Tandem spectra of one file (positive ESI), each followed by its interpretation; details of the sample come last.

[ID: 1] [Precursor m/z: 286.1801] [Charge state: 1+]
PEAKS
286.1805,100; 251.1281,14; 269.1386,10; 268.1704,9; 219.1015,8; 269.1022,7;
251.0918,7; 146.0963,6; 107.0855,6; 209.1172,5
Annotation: Mass differences fit H2O to 268.1704. Fragments with one fitting formula: 146.0963 C10H12N+, 107.0855 C8H11+. Formula: undetermined. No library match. Retention 5.1 min.

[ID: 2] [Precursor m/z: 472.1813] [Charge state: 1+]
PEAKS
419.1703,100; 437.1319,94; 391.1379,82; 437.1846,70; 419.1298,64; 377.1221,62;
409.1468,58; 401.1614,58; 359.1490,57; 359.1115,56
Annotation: The ion is C21H30NO11+. Retention 5.0 min.
Peak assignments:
m/z 359.1490 C20H23O6+
m/z 377.1221 C19H21O8+
m/z 391.1379 C20H23O8+

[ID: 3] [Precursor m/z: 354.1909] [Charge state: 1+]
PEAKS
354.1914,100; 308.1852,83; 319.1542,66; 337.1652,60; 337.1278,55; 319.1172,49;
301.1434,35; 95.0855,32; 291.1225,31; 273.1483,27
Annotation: C18H28NO6+; most likely C18H27NO6 as [M+H]+. No structure assigned. Likely class: Carboxylic acids and derivatives. Retention 5.1 min.
Peak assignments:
m/z 95.0855 C7H11+
m/z 273.1483 C17H21O3+
m/z 291.1225 C16H19O5+
m/z 301.1434 C18H21O4+
m/z 308.1852 C17H26NO4+
m/z 319.1542 C18H23O5+
m/z 337.1652 C18H25O6+
m/z 354.1914 precursor

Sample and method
Source given for the study: Ocean Environmental Samples
Mass spectrometer: Q Exactive
Method: Q Exactive LC-MS
Dataset: 220420 PlumesBlooms EnvMetabOrbi
